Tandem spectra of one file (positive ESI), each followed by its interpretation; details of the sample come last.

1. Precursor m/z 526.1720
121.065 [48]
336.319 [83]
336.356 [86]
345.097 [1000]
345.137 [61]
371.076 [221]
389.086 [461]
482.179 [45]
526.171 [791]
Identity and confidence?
Formula candidates: C27H28NO10+ 0.73. Assuming C27H28NO10+: main product ions: 482.179 C26H28NO8+, 389.086 C19H17O9+, 371.076 C19H15O8+, 345.097 C18H17O7+, 121.065 C8H9O+. RT 364 s.

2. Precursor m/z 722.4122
97.102 [45] = C7H13+
107.987 [34]
118.836 [39]
146.830 [45]
151.132 [36]
189.112 [72] = C9H17O4+
192.097 [45]
227.128 [46] = C12H19O4+
290.175 [92] = C17H24NO3+
336.259 [59]
336.298 [114]
346.201 [71] = C20H28NO4+
374.284 [40] = C27H36N+
375.680 [51]
415.235 [75]
534.307 [124] = C29H44NO8+
552.315 [51]
556.773 [42]
637.883 [51]
683.468 [41]
722.410 [1000] = C38H60NO12+ precursor
What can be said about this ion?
Ion formula probably C38H60NO12+. This ion alone may not settle the call. RT 376 s.

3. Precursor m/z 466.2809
151.075 [1000] = C9H11O2+
163.075 [47] = C10H11O2+
167.070 [42] = C9H11O3+
177.091 [67] = C11H13O2+
181.086 [838] = C10H13O3+
191.107 [75] = C12H15O2+
195.102 [59] = C11H15O3+
203.107 [46] = C13H15O2+
207.101 [64] = C12H15O3+
217.121 [101]
221.117 [68] = C13H17O3+
247.134 [76] = C15H19O3+
251.128 [43] = C14H19O4+
353.175 [53] = C22H25O4+
354.183 [73]
370.177 [340] = C22H26O5+•
385.200 [620] = C23H29O5+ (C2H11NO2 lost)
403.212 [284] = C23H31O6+ (C2H9NO lost)
Which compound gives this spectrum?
[M+NH4]+ of C25H36O7; best candidate, uncertain: COCC(Cc1ccc(OC)c(OC)c1)C(COC)Cc1cc(OC)c(OC)c(OC)c1. Class: Dibenzylbutane lignans. RT 378 s.
Ranked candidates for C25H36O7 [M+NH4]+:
  COCC(Cc1ccc(OC)c(OC)c1)C(COC)Cc1cc(OC)c(OC)c(OC)c1 0.66
  not listed 0.34

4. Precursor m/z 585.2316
62.929 [49]
85.869 [42]
130.843 [54]
173.800 [61]
181.049 [53] = C9H9O4+
216.052 [50]
336.327 [104]
336.363 [74]
427.173 [924] = C22H28NaO7+
445.182 [1000] = C22H30NaO8+
585.229 [502] = C29H38NaO11+ precursor
What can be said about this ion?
Ion formula probably C29H38NaO11+. RT 382 s.

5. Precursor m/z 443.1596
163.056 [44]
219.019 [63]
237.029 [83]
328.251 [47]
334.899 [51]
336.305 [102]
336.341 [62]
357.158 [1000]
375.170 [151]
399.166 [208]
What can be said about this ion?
Formula candidates: C26H23N2O5+ 0.13. Precursor loses C3H2O3 to 357.158. RT 397 s.

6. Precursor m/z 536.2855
151.075 [52] = C9H11O2+
161.060 [40] = C10H9O2+
163.075 [275] = C10H11O2+
167.070 [1000] = C9H11O3+
177.091 [53] = C11H13O2+
179.070 [64] = C10H11O3+
181.086 [59] = C10H13O3+
193.086 [354] = C11H13O3+
233.117 [52] = C14H17O3+
323.127 [56]
355.154 [208]
387.180 [124] = C22H27O6+
405.191 [183] = C22H29O7+
Best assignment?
Ion formula probably C28H42NO9+. RT 440 s.

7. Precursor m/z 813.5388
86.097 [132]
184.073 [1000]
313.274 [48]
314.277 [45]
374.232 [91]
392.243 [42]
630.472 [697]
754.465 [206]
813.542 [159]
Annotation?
Precursor loses C3H9N to 754.465. Small ions: 86.097 C5H12N+. RT 449 s.

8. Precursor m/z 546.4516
69.070 [8] = C5H9+
81.070 [11] = C6H9+
95.995 [6]
97.102 [9] = C7H13+
100.919 [7]
109.101 [9] = C8H13+
111.117 [9] = C8H15+
137.060 [19] = C8H9O2+
147.044 [36] = C9H7O2+
149.060 [109] = C9H9O2+
151.075 [110] = C9H11O2+
159.081 [11] = C11H11O+
161.097 [7]
163.075 [51] = C10H11O2+
166.087 [10] = C9H12NO2+
173.060 [8] = C11H9O2+
177.091 [29] = C11H13O2+
189.092 [8] = C12H13O2+
191.106 [15] = C12H15O2+
249.179 [7]
483.420 [9] = C33H55O2+ (CH5NO2 lost)
493.402 [22]
511.414 [96] = C34H55O3+ (H2O + NH3 lost)
528.440 [16] = C34H58NO3+ (H2O lost)
546.451 [1000] = C34H60NO4+ precursor
Identity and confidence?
Ion formula probably C34H60NO4+. RT 458 s.

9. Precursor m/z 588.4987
81.070 [17] = C6H9+
83.086 [13] = C6H11+
95.086 [11] = C7H11+
97.101 [9] = C7H13+
98.070 [8]
135.117 [9] = C10H15+
137.059 [15] = C8H9O2+
147.044 [28] = C9H7O2+
149.060 [102] = C9H9O2+
151.075 [105] = C9H11O2+
159.081 [11] = C11H11O+
163.075 [49] = C10H11O2+
166.086 [11] = C9H12NO2+
177.090 [38] = C11H13O2+
191.106 [18] = C12H15O2+
401.204 [11]
535.452 [13] = C37H59O2+ (2 H2O + NH3 lost)
553.462 [75] = C37H61O3+ (H2O + NH3 lost)
570.495 [13]
588.498 [1000] = C37H66NO4+ precursor
Annotation?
Ion formula probably C37H66NO4+. RT 470 s.

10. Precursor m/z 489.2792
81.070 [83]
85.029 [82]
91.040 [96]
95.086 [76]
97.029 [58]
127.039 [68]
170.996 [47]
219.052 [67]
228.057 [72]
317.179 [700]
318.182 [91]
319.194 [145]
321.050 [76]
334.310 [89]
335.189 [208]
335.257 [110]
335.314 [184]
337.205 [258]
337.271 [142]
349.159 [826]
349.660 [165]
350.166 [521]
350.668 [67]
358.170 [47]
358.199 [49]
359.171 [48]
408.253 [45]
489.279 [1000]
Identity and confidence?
Small ions: 97.029 C5H5O2+, 95.086 C7H11+, 91.040 C3H7O3+, 85.029 C4H5O2+, 81.070 C6H9+. RT 511 s.

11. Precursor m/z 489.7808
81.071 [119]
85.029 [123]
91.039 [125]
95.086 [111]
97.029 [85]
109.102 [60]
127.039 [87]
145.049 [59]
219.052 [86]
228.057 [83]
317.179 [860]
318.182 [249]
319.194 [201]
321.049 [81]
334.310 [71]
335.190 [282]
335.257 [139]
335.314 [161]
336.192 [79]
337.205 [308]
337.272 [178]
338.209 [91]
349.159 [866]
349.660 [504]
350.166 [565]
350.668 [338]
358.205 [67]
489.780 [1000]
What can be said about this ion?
Small ions: 127.039 C6H7O3+, 109.102 C8H13+, 97.029 C5H5O2+, 95.086 C7H11+, 91.039 C3H7O3+, 85.029 C4H5O2+, 81.071 C6H9+. RT 511 s.

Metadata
Source: Piper nigrum
MS platform: Orbitrap Fusion
Material: leaf
Setting: botanical garden, adult live plants
Data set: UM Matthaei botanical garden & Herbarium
